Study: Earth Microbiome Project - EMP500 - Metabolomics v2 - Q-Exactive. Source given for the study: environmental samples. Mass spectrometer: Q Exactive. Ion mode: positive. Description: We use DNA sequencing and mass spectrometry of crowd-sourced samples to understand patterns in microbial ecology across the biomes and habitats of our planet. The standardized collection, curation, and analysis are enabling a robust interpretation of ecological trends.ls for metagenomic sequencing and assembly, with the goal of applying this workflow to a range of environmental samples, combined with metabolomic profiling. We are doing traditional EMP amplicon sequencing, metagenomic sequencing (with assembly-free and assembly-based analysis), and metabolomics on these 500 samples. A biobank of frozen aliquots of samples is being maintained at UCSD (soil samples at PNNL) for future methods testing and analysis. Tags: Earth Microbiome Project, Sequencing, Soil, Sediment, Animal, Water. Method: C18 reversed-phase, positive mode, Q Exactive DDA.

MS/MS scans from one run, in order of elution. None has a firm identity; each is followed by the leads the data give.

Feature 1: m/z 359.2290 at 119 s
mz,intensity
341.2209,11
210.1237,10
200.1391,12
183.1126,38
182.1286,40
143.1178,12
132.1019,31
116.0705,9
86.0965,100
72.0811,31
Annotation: Tentatively Gln-Val-Leu, CC(C)CC(NC(=O)C(NC(=O)C(N)CCC(N)=O)C(C)C)C(=O)O or a related isomer (C16H30N4O5, [M+H]+).
Peak formulas, by exact mass: 72.0811 C4H10N+; 86.0965 C5H12N+; 116.0705 C5H10NO2+; 132.1019 C6H14NO2+; 143.1178 C7H15N2O+; 182.1286 C9H16N3O+; 183.1126 C9H15N2O2+; 200.1391 C9H18N3O2+; 210.1237 C10H16N3O2+
Candidates for C16H30N4O5 [M+H]+, with the chance of each: Gln-Val-Leu, CC(C)CC(NC(=O)C(NC(=O)C(N)CCC(N)=O)C(C)C)C(=O)O 0.33; Gln-Val-Ile, CCC(C)C(NC(=O)C(NC(=O)C(N)CCC(N)=O)C(C)C)C(=O)O 0.12; not listed 0.55

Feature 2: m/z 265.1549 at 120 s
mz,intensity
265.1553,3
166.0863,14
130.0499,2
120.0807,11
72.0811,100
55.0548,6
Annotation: [M+H]+ of C14H20N2O3; probably Valylphenylalanine, CC(C)C(N)C(=O)NC(Cc1ccccc1)C(=O)O or a near isomer.
Peak formulas, by exact mass: 55.0548 C4H7+; 72.0811 C4H10N+; 120.0807 C8H10N+; 166.0863 C9H12NO2+ (loss of C5H9NO); 265.1553 precursor
Candidates for C14H20N2O3 [M+H]+, with the chance of each: Valylphenylalanine, CC(C)C(N)C(=O)NC(Cc1ccccc1)C(=O)O 0.77; not listed 0.23

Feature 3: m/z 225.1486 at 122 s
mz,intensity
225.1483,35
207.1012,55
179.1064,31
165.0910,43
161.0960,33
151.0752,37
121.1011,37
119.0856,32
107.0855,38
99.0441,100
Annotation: Ion C13H21O3+, likely [M+H]+ of C13H20O3; structure open.
Peak formulas, by exact mass: 99.0441 C5H7O2+; 107.0855 C8H11+; 119.0856 C9H11+; 151.0752 C9H11O2+ (loss of C4H10O); 161.0960 C11H13O+ (loss of C2H8O2); 165.0910 C10H13O2+ (loss of C3H8O); 179.1064 C11H15O2+ (loss of C2H6O); 225.1483 precursor

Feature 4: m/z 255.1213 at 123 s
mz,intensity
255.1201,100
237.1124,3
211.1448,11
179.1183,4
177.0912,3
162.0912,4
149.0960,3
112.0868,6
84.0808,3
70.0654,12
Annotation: Low-mass fragments fit 149.0960 C10H13O+, 112.0868 C5H10N3+, 84.0808 C5H10N+, 70.0654 C4H8N+.

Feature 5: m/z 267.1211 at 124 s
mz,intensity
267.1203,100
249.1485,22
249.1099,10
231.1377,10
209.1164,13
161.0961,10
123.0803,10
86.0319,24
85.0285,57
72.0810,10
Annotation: Tentative composition C12H20NaO5+. Another ion of the same compound would help confirm this.
Peak formulas, by exact mass: 85.0285 C4H5O2+; 123.0803 C8H11O+; 161.0961 C11H13O+; 209.1164 C12H17O3+ (loss of H3NaO2); 249.1099 C12H18NaO4+ (loss of H2O); 267.1203 precursor

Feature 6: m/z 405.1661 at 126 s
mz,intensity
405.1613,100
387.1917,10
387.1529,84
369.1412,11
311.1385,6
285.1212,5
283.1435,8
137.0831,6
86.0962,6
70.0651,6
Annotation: Low-mass fragments fit 86.0962 C5H12N+, 70.0651 C4H8N+.

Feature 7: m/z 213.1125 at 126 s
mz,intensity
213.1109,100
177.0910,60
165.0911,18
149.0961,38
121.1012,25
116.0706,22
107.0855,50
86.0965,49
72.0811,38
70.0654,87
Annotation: Mass differences fit 2 H2O to 177.0910, CH2O2 + H2O to 149.0961. Low-mass fragments fit 165.0911 C10H13O2+, 149.0961 C10H13O+, 107.0855 C8H11+, 72.0811 C4H10N+, 70.0654 C4H8N+.

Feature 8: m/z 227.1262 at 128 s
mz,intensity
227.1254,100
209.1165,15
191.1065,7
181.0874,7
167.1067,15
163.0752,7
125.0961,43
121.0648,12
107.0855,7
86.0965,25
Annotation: Mass differences fit H2O to 209.1165. Low-mass fragments fit 167.1067 C10H15O2+, 125.0961 C8H13O+, 121.0648 C8H9O+, 107.0855 C8H11+, 86.0965 C5H12N+.

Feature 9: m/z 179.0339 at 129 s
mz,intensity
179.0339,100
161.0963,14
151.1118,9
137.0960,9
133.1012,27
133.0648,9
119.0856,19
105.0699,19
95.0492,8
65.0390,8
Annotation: Ion formula C9H7O4+; adduct and structure open. A better scan would help confirm this.

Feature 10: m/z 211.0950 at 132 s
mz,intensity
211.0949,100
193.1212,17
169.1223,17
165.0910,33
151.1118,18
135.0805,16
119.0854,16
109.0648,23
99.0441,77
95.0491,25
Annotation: Tentative composition C9H16NaO4+.
Peak formulas, by exact mass: 95.0491 C6H7O+; 99.0441 C5H7O2+; 109.0648 C7H9O+; 119.0854 C9H11+ (loss of H5NaO4); 135.0805 C9H11O+ (loss of H5NaO3); 211.0949 precursor

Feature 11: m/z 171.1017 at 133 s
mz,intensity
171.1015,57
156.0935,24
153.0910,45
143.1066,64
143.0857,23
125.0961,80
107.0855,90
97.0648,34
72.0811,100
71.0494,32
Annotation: Mass differences fit H2O to 153.0910, CO to 143.1066, CH2O2 to 125.0961, CH2O2 + H2O to 107.0855. Low-mass fragments fit 153.0910 C9H13O2+, 143.1066 C8H15O2+, 125.0961 C8H13O+, 107.0855 C8H11+, 97.0648 C6H9O+, 71.0494 C4H7O+.

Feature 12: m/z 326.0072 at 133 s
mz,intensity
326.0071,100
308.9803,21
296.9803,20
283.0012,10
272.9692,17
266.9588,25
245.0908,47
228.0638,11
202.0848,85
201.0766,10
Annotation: Mass differences fit NH3 to 308.9803, HNCO to 283.0012.

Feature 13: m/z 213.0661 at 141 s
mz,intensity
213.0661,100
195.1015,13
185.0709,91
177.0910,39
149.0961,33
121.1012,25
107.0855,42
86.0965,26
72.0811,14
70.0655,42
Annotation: Ion formula C12H9N2O2+; adduct and structure open. A better scan would help confirm this.

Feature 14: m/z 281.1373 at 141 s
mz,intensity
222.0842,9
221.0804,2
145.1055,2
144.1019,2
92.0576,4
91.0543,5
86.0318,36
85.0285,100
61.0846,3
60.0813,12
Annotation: Low-mass fragments fit 85.0285 C4H5O2+, 60.0813 C3H10N+.

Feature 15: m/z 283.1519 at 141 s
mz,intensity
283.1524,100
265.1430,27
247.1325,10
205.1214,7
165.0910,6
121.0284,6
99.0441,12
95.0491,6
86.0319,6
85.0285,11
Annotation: Ion C13H24NaO5+, likely [M+Na]+ of C13H24O5; structure open. A better scan would help confirm this.
Peak formulas, by exact mass: 85.0285 C4H5O2+; 95.0491 C6H7O+; 99.0441 C5H7O2+; 121.0284 C7H5O2+; 165.0910 C10H13O2+; 205.1214 C13H17O2+ (loss of H7NaO3); 283.1524 precursor

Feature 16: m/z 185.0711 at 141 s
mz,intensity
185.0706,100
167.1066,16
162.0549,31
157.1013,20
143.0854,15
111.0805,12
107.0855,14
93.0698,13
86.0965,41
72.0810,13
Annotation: Ion formula C11H9N2O+; adduct and structure open. May be an in-source fragment. Much of the strong signal is not assigned to this ion.

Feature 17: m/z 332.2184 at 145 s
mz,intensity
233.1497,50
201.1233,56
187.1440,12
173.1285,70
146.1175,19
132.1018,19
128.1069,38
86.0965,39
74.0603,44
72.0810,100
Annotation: Ion C15H30N3O5+, likely [M+H]+ of C15H29N3O5; structure open.
Peak formulas, by exact mass: 72.0810 C4H10N+; 74.0603 C3H8NO+; 86.0965 C5H12N+; 128.1069 C7H14NO+; 132.1018 C6H14NO2+; 146.1175 C7H16NO2+; 187.1440 C9H19N2O2+; 201.1233 C9H17N2O3+; 233.1497 C10H21N2O4+ (loss of C5H9NO)
Candidates for C15H29N3O5 [M+H]+, with the chance of each: Val-Thr-Leu, CC(C)CC(NC(=O)C(NC(=O)C(N)C(C)C)C(C)O)C(=O)O 0.16; Val-Thr-Ile, CCC(C)C(NC(=O)C(NC(=O)C(N)C(C)C)C(C)O)C(=O)O 0.06; not listed 0.78

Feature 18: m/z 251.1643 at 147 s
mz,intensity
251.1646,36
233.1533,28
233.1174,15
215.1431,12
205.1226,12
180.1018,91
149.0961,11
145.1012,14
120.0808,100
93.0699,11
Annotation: Mass differences fit H2O to 233.1533, 2 H2O to 215.1431, C2H6O to 205.1226. Low-mass fragments fit 149.0961 C10H13O+, 93.0699 C7H9+.

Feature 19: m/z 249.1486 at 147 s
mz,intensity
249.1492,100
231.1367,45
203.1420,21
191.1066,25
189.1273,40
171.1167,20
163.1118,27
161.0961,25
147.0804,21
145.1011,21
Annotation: Mass differences fit C2H4O2 to 189.1273. Low-mass fragments fit 171.1167 C13H15+, 163.1118 C11H15O+.

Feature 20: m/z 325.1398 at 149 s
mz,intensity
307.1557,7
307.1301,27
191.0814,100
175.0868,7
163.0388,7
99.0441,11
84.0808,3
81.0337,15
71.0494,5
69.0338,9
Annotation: Likely Quinoxalinedione + 2Methyl +, Cc1cc2[nH]c(=O)c(=O)n(CC(O)C(O)C(O)CO)c2cc1C (C15H20N2O6, [M+H]+).
Peak formulas, by exact mass: 69.0338 C4H5O+; 71.0494 C4H7O+; 81.0337 C5H5O+; 99.0441 C5H7O2+; 163.0388 C9H7O3+; 175.0868 C10H11N2O+; 191.0814 C10H11N2O2+ (*n1c(=O)c(=O)[nH]c2cc(C)c(C)cc21)
Candidates for C15H20N2O6 [M+H]+, with the chance of each: Quinoxalinedione + 2Methyl +, Cc1cc2[nH]c(=O)c(=O)n(CC(O)C(O)C(O)CO)c2cc1C 0.83; not listed 0.17

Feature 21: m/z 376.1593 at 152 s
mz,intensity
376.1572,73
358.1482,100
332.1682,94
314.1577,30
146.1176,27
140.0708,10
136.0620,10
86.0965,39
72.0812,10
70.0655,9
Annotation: Tentative composition C19H23N2O6+. What was isolated is the M+1 isotope of that ion.

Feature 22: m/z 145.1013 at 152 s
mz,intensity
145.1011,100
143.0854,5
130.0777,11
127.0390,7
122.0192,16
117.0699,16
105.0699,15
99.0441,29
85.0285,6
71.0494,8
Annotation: Tentative composition C11H13+.

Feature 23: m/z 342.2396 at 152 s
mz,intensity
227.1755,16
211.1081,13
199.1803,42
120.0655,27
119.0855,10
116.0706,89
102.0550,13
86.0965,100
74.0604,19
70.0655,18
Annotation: Tentatively Ile-Ile-Pro, CCC(C)C(N)C(=O)NC(C(=O)N1CCCC1C(=O)O)C(C)CC or a related isomer (C17H31N3O4, [M+H]+).
Peak formulas, by exact mass: 70.0655 C4H8N+; 74.0604 C3H8NO+; 86.0965 C5H12N+; 102.0550 C4H8NO2+; 116.0706 C5H10NO2+; 119.0855 C9H11+; 120.0655 C4H10NO3+; 199.1803 C11H23N2O+; 211.1081 C10H15N2O3+; 227.1755 C12H23N2O2+
Candidates for C17H31N3O4 [M+H]+, with the chance of each: Ile-Ile-Pro, CCC(C)C(N)C(=O)NC(C(=O)N1CCCC1C(=O)O)C(C)CC 0.24; Ile-Leu-Pro, CCC(C)C(N)C(=O)NC(CC(C)C)C(=O)N1CCCC1C(=O)O 0.08; Leu-Ile-Pro, CCC(C)C(NC(=O)C(N)CC(C)C)C(=O)N1CCCC1C(=O)O 0.05; Leu-Leu-Pro, CC(C)CC(N)C(=O)NC(CC(C)C)C(=O)N1CCCC1C(=O)O 0.05; not listed 0.58

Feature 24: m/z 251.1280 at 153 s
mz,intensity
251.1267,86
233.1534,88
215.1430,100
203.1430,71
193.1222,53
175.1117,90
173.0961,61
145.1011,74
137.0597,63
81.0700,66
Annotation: Tentative composition C14H19O4+.
Peak formulas, by exact mass: 81.0700 C6H9+; 137.0597 C8H9O2+; 173.0961 C12H13O+ (loss of C2H6O3); 175.1117 C12H15O+ (loss of C2H4O3); 193.1222 C12H17O2+ (loss of C2H2O2); 251.1267 precursor

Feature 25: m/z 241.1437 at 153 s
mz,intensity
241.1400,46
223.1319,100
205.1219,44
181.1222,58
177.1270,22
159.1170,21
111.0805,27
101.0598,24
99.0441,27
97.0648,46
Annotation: Ion formula C13H21O4+; adduct and structure open.
Peak formulas, by exact mass: 97.0648 C6H9O+; 99.0441 C5H7O2+; 101.0598 C5H9O2+; 111.0805 C7H11O+; 177.1270 C12H17O+ (loss of CH2O2 + H2O); 181.1222 C11H17O2+ (loss of C2H4O2); 205.1219 C13H17O2+ (loss of 2 H2O)
Candidates for C13H20O4 [M+H]+, with the chance of each: tridecane-2,5,8,11-tetrone, CCC(=O)CCC(=O)CCC(=O)CCC(C)=O 0.10; tridecane-2,5,8,12-tetrone, CC(=O)CCCC(=O)CCC(=O)CCC(C)=O 0.06; tridecane-2,5,9,12-tetrone, CC(=O)CCC(=O)CCCC(=O)CCC(C)=O 0.06; not listed 0.78

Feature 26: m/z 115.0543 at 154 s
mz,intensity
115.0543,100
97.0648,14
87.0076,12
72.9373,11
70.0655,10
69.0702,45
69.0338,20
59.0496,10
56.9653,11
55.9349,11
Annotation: Reads as inorganic or metal-containing ion. A better scan would help confirm this.

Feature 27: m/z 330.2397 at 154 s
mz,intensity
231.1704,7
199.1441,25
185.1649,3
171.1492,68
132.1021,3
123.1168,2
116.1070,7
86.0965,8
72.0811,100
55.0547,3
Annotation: Ion C16H32N3O4+, likely [M+H]+ of C16H31N3O4; structure open.
Peak formulas, by exact mass: 72.0811 C4H10N+; 86.0965 C5H12N+; 116.1070 C6H14NO+; 171.1492 C9H19N2O+; 199.1441 C10H19N2O2+; 231.1704 C11H23N2O3+ (loss of C5H9NO)
Candidates for C16H31N3O4 [M+H]+, with the chance of each: Val-Val-Leu, CC(C)CC(NC(=O)C(NC(=O)C(N)C(C)C)C(C)C)C(=O)O 0.29; Val-Val-Ile, CCC(C)C(NC(=O)C(NC(=O)C(N)C(C)C)C(C)C)C(=O)O 0.18; not listed 0.53

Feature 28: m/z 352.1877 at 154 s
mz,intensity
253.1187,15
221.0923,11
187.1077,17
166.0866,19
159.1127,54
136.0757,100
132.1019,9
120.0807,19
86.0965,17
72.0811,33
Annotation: Low-mass fragments fit 166.0866 C9H12NO2+, 136.0757 C8H10NO+, 132.1019 C6H14NO2+, 120.0807 C8H10N+, 86.0965 C5H12N+, 72.0811 C4H10N+. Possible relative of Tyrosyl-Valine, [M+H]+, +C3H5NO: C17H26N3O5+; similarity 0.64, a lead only.

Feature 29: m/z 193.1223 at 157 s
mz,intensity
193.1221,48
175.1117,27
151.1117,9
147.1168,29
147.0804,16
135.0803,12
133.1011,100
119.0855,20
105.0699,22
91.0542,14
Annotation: [M+H-H2O]+ of C12H18O3; probably Jasmonic acid, CCC=CCC1C(=O)CCC1CC(=O)O or a near isomer.
Peak formulas, by exact mass: 91.0542 C7H7+; 105.0699 C8H9+ (loss of C4H8O2); 119.0855 C9H11+ (loss of C3H6O2); 135.0803 C9H11O+ (loss of C3H6O); 147.0804 C10H11O+ (loss of C2H6O); 151.1117 C10H15O+ (loss of C2H2O); 175.1117 C12H15O+ (loss of H2O); 193.1221 precursor
Candidates for C12H18O3 [M+H-H2O]+, with the chance of each: Jasmonic acid, CCC=CCC1C(=O)CCC1CC(=O)O 0.23; not listed 0.77

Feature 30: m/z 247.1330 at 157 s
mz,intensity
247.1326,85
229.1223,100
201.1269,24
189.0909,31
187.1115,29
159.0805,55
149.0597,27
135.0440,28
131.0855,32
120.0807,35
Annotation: Mass differences fit H2O to 229.1223, CH2O2 to 201.1269, C2H4O2 to 187.1115.

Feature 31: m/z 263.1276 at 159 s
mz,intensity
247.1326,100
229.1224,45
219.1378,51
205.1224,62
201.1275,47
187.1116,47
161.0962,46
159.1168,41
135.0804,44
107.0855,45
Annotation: Mass differences fit CO2 to 219.1378. Low-mass fragments fit 135.0804 C9H11O+, 107.0855 C8H11+.

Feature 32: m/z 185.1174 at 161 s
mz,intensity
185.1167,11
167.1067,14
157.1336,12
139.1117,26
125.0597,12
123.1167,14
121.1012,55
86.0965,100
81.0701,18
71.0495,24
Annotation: Mass differences fit H2O to 167.1067, CH2O2 to 139.1117. Low-mass fragments fit 139.1117 C9H15O+, 125.0597 C7H9O2+, 81.0701 C6H9+, 71.0495 C4H7O+.

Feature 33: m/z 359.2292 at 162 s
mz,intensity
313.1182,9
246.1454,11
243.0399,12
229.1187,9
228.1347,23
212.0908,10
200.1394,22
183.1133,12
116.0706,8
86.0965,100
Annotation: Tentatively Leu-Asn-Ile, CCC(C)C(NC(=O)C(CC(N)=O)NC(=O)C(N)CC(C)C)C(=O)O or a related isomer (C16H30N4O5, [M+H]+).
Peak formulas, by exact mass: 86.0965 C5H12N+; 116.0706 C5H10NO2+; 183.1133 C9H15N2O2+; 200.1394 C9H18N3O2+; 228.1347 C10H18N3O3+; 229.1187 C10H17N2O4+; 246.1454 C10H20N3O4+
Candidates for C16H30N4O5 [M+H]+, with the chance of each: Leu-Asn-Ile, CCC(C)C(NC(=O)C(CC(N)=O)NC(=O)C(N)CC(C)C)C(=O)O 0.15; Ile-Asn-Ile, CCC(C)C(N)C(=O)NC(CC(N)=O)C(=O)NC(C(=O)O)C(C)CC 0.12; Ile-Asn-Leu, CCC(C)C(N)C(=O)NC(CC(N)=O)C(=O)NC(CC(C)C)C(=O)O 0.07; Leu-Asn-Leu, CC(C)CC(N)C(=O)NC(CC(N)=O)C(=O)NC(CC(C)C)C(=O)O 0.06; not listed 0.60

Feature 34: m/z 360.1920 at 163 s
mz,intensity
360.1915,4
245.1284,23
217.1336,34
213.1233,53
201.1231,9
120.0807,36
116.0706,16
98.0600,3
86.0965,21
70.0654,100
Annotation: [M+H]+ of C19H25N3O4; probably Phe-Pro-Pro, NC(Cc1ccccc1)C(=O)N1CCCC1C(=O)N1CCCC1C(=O)O or a near isomer.
Peak formulas, by exact mass: 70.0654 C4H8N+; 86.0965 C5H12N+; 116.0706 C5H10NO2+; 120.0807 C8H10N+; 201.1231 C9H17N2O3+; 213.1233 C10H17N2O3+; 217.1336 C13H17N2O+; 245.1284 C14H17N2O2+; 360.1915 precursor
Candidates for C19H25N3O4 [M+H]+, with the chance of each: Phe-Pro-Pro, NC(Cc1ccccc1)C(=O)N1CCCC1C(=O)N1CCCC1C(=O)O 0.72; not listed 0.28
